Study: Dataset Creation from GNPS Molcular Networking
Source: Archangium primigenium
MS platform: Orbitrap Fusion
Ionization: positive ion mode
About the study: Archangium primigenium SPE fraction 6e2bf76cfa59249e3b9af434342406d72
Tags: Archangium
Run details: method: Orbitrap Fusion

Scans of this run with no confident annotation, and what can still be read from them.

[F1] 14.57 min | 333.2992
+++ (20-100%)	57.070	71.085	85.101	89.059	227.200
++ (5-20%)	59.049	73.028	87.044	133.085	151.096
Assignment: Composition C19H41O4+; not identified further. Likely class: Organooxygen compounds. Estimated probability 0.98.
Peaks: 57.070: C4H9+ | 59.049: C3H7O+ | 71.085: C5H11+ | 73.028: C3H5O2+ | 85.101: C6H13+ | 87.044: C4H7O2+ | 151.096: C6H15O4+

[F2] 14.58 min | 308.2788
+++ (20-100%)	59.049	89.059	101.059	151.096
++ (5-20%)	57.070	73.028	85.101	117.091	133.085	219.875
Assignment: [M+NH4]+ of C16H34O4; a weak lead is 2-[2-(2-decoxyethoxy)ethoxy]ethanol, CCCCCCCCCCOCCOCCOCCO or something close to it. Likely class: Organooxygen compounds. Estimated probability 0.51.
Peaks: 57.070: C4H9+ | 59.049: C3H7O+ | 73.028: C3H5O2+ | 85.101: C6H13+ | 101.059: C5H9O2+ | 117.091: C6H13O2+ | 151.096: C6H15O4+
Structure candidates for C16H34O4 [M+NH4]+, most likely first: 2-[2-(2-decoxyethoxy)ethoxy]ethanol, CCCCCCCCCCOCCOCCOCCO, p=14% | other, p=86%

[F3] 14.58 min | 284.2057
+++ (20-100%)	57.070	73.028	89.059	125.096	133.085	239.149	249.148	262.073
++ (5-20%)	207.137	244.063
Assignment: Tentative composition C12H30NO6+. The call may need more than this one scan. Estimated probability 0.78.
Peaks: 57.070: C4H9+ | 73.028: C3H5O2+ | 89.059: C4H9O2+ | 125.096: C8H13O+ | 133.085: C6H13O3+ | 239.149: C10H23O6+ loss of C2H7N
Structure candidates for C12H26O6 [M+NH4]+, most likely first: 3,6,9,12,15-Pentaoxaheptadecan-1-ol, CCOCCOCCOCCOCCOCCO, p=39% | other, p=61%

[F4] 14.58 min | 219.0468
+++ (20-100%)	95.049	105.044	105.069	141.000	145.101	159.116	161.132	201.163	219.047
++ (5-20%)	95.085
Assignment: C12H10O2S, seen as [M+H]+; assigned to Diphenylsulfone, O=S(=O)(c1ccccc1)c1ccccc1.

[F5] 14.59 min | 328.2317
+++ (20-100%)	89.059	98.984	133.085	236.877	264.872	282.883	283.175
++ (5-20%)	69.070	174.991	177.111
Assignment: Tentative composition C14H34NO7+. Some main peaks are unassigned, so the spectrum may be mixed.

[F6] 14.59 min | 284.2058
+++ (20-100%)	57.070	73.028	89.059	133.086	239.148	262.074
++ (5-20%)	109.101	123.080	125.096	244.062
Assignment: Tentative composition C12H30NO6+. The call may need more than this one scan. Estimated probability 0.72.
Peaks: 57.070: C4H9+ | 73.028: C3H5O2+ | 89.059: C4H9O2+ | 109.101: C8H13+ | 123.080: C8H11O+ | 125.096: C8H13O+ | 133.086: C6H13O3+ | 239.148: C10H23O6+ loss of C2H7N
Structure candidates for C12H26O6 [M+NH4]+, most likely first: 3,6,9,12,15-Pentaoxaheptadecan-1-ol, CCOCCOCCOCCOCCOCCO, p=34% | other, p=66%

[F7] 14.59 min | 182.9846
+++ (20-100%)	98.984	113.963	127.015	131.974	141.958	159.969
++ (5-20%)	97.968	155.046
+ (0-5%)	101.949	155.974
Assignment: Probably not a sample metabolite as such: iron adduct ion, FeC5H7N2O2+. Estimated probability 0.93.

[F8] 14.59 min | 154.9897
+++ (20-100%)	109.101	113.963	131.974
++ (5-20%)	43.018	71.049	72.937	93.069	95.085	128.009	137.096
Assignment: Probably not a sample metabolite as such: iron adduct ion, FeC4H7N2O+. Estimated probability 0.92.
